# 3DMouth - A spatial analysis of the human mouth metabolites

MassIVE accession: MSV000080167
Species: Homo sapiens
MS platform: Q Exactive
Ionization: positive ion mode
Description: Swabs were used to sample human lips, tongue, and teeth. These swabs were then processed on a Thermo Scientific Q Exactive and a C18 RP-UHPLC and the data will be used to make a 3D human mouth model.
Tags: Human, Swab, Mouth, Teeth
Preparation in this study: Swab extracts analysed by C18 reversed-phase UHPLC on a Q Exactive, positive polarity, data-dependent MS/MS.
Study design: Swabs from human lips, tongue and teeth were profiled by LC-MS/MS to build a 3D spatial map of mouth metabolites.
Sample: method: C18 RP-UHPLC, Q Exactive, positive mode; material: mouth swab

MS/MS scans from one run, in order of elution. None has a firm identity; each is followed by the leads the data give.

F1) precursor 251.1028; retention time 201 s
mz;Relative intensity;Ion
83.0497;366;C5H7O+
85.0653;771;C5H9O+
89.0602;551;C4H9O2+
101.0601;341;
103.0758;476;C5H11O2+
104.0498;384;C7H6N+
111.0442;724;C6H7O2+
116.9635;547;
123.0918;420;C7H11N2+
134.9739;490;
145.0220;610;
147.0552;1276;C8H7N2O+
149.0708;1469;C8H9N2O+
155.0701;1842;
160.9897;376;
161.1072;356;
163.1227;587;C10H15N2+
164.1069;359;
167.0351;398;C8H7O4+
173.0809;1061;C8H13O4+
175.0501;8462;C9H7N2O2+
176.0535;974;
177.0043;364;
178.9999;3650;
187.0863;730;C11H11N2O+
188.0505;930;
189.0481;9072;
189.1021;1012;C11H13N2O+
193.0606;4583;C9H9N2O3+
194.0641;522;
207.1125;997;C11H15N2O2+
215.0813;807;C12H11N2O2+
217.1064;350;
233.0918;488;C12H13N2O3+
245.0468;360;
251.1023;10000;C12H15N2O4+ precursor
Call: C12H15N2O4+; most likely C12H14N2O4 as [M+H]+. No structure assigned. Confidence 0.99.

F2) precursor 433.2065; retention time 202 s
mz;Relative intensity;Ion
83.0497;728;C5H7O+
111.0443;1746;C6H7O2+
127.0754;538;C7H11O2+
155.0702;10000;
156.0736;1097;
173.0808;2152;C8H13O4+
217.1068;1595;C10H17O5+
389.1801;804;C18H29O9+
433.2062;2822;C20H33O10+ precursor
Call: Tentatively 1,4,7,14,17,20-hexaoxacyclohexacosane-8,13,21,26-tetrone, O=C1CCCCC(=O)OCCOCCOC(=O)CCCCC(=O)OCCOCCO1 or a related isomer (C20H32O10, [M+H]+). Class: Carboxylic acids and derivatives. Confidence 0.52.
Structure candidates for C20H32O10 [M+H]+, most likely first: 1,4,7,14,17,20-hexaoxacyclohexacosane-8,13,21,26-tetrone, O=C1CCCCC(=O)OCCOCCOC(=O)CCCCC(=O)OCCOCCO1 (0.39); something else (0.61)

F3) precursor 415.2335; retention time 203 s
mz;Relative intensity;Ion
83.0860;528;C6H11+
106.0654;334;
108.0684;349;
123.0917;10000;C7H11N2+
124.0952;889;
149.0708;2361;C8H9N2O+
167.0814;6123;C8H11N2O2+
168.0849;632;
315.1446;4512;C16H19N4O3+
316.1476;1045;
Call: Best ion formula, uncertain: C22H31N4O4+. Confidence 0.78.

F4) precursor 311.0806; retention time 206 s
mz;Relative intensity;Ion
89.0601;422;C4H9O2+
92.0499;966;C6H6N+
103.0757;10000;C5H11O2+
104.0789;1100;
108.0447;2012;C6H6NO+
147.1014;4287;
148.1049;663;
149.0709;518;C8H9N2O+
155.0690;358;
156.0112;4104;C6H6NO2S+
156.0767;5459;C6H10N3O2+
157.0808;353;
175.0500;477;C9H7N2O2+
176.0537;532;C10H10NS+
193.0607;619;C9H9N2O3+
194.0643;817;C10H12NOS+
218.0228;749;C6H8N3O4S+
236.0331;506;
245.1030;1243;C12H13N4O2+
251.1024;423;C12H15N2O4+
252.1055;1624;
253.1076;453;
311.0802;7100;C12H15N4O4S+ precursor
Call: Tentatively Sulfadimethoxine, COc1cc(NS(=O)(=O)c2ccc(N)cc2)nc(OC)n1 or a related isomer (C12H14N4O4S, [M+H]+). Class: Benzene and substituted derivatives. Confidence 0.63.
Structure candidates for C12H14N4O4S [M+H]+, most likely first: Sulfadimethoxine, COc1cc(NS(=O)(=O)c2ccc(N)cc2)nc(OC)n1 (0.06); sulphamoprine, COc1cc(OC)nc(NS(=O)(=O)c2ccc(N)cc2)n1 (0.04); something else (0.90)

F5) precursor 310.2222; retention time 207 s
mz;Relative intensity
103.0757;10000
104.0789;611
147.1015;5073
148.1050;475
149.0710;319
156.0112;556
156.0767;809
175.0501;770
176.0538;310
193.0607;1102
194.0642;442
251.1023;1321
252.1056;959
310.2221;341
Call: Formula candidates: C14H32NO6+ (score 0.19, explains 39%).

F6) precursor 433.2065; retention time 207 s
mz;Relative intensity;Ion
83.0497;754;C5H7O+
111.0443;1635;C6H7O2+
127.0754;474;C7H11O2+
129.0547;537;C6H9O3+
155.0701;10000;
156.0735;999;
173.0808;2158;C8H13O4+
217.1068;1482;C10H17O5+
389.1803;729;C18H29O9+
433.2064;2791;C20H33O10+ precursor
Call: Tentatively 1,4,7,14,17,20-hexaoxacyclohexacosane-8,13,21,26-tetrone, O=C1CCCCC(=O)OCCOCCOC(=O)CCCCC(=O)OCCOCCO1 or a related isomer (C20H32O10, [M+H]+). Class: Carboxylic acids and derivatives. Confidence 0.52.
Structure candidates for C20H32O10 [M+H]+, most likely first: 1,4,7,14,17,20-hexaoxacyclohexacosane-8,13,21,26-tetrone, O=C1CCCCC(=O)OCCOCCOC(=O)CCCCC(=O)OCCOCCO1 (0.39); something else (0.61)

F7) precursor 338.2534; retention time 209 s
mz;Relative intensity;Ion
89.0612;582;C4H9O2+
103.0757;10000;C5H11O2+
104.0803;521;
129.0914;1155;C7H13O2+
147.1015;8262;C7H15O3+
148.1068;810;
149.0723;497;
193.0993;496;
338.2533;8389;C16H36NO6+ precursor
Call: Best ion formula, uncertain: C16H36NO6+. Confidence 0.57.

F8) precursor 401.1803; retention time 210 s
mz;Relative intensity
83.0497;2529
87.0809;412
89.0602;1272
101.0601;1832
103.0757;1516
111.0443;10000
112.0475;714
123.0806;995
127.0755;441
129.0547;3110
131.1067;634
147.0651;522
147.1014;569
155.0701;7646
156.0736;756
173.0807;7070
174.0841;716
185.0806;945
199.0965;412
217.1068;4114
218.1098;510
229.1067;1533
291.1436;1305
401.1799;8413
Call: Likely magnesium adduct ion: MgC13H33N2O8S+. Confidence 0.63.
